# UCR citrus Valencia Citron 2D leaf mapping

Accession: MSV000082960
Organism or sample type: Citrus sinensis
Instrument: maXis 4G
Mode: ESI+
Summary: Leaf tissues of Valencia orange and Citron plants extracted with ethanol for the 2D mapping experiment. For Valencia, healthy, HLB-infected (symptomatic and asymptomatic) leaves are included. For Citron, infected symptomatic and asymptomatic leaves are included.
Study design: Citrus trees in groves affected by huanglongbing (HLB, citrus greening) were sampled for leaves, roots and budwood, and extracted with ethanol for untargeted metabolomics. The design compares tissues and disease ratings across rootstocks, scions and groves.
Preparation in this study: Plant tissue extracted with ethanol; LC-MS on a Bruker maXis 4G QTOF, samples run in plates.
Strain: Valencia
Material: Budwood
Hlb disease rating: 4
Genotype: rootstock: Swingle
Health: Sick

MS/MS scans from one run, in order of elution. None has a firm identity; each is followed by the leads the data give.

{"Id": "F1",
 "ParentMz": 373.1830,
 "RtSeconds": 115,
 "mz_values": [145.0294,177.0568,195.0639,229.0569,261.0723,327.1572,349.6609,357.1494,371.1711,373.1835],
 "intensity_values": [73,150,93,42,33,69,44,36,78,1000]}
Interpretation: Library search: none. No formula scored well.

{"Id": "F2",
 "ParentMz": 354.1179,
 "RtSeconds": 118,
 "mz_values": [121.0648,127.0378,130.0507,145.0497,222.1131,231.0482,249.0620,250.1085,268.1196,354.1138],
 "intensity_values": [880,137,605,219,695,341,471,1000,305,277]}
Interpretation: Best ion formula, uncertain: C16H20NO8+. A better scan would help confirm this.
Assigned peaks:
121.0648 C8H9O+
130.0507 C5H8NO3+
145.0497 C6H9O4+
222.1131 C12H16NO3+
249.0620 C9H13O8+
250.1085 C13H16NO4+
268.1196 C13H18NO5+ loss of C3H2O3

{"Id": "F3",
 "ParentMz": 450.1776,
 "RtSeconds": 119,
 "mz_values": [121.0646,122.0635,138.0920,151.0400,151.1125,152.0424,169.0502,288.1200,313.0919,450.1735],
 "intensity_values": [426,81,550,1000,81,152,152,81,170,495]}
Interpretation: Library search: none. No formula scored well. Fragments with one fitting formula: 151.1125 C10H15O+, 138.0920 C8H12NO+.

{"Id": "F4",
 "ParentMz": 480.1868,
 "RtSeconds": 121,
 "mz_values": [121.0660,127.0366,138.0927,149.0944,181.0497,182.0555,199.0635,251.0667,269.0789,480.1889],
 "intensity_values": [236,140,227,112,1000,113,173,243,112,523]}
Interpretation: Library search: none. No formula scored well.

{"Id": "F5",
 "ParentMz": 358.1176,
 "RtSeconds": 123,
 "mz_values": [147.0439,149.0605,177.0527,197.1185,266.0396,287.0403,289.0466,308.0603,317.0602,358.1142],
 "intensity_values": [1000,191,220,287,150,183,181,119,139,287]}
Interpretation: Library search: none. No formula scored well.

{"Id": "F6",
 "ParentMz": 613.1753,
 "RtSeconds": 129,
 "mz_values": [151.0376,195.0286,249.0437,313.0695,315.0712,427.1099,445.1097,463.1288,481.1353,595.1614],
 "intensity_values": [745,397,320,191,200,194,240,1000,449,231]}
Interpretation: Best ion formula, uncertain: C25H34NaO16+.
Assigned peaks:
151.0376 C6H8NaO3+
195.0286 C9H7O5+
315.0712 C13H15O9+
427.1099 C15H23O14+
445.1097 C20H22NaO10+
481.1353 C22H25O12+
595.1614 C25H32NaO15+ loss of H2O

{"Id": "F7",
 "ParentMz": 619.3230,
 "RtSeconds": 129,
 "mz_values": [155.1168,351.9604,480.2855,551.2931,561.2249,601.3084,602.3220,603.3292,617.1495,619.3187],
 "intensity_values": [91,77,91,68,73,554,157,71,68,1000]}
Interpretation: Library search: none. No formula scored well.

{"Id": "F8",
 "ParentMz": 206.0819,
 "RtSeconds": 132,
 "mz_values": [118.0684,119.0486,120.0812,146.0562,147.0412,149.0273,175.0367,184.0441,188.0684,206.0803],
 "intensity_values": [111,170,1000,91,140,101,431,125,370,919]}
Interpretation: Best ion formula, uncertain: C11H12NO3+. A better scan would help confirm this.
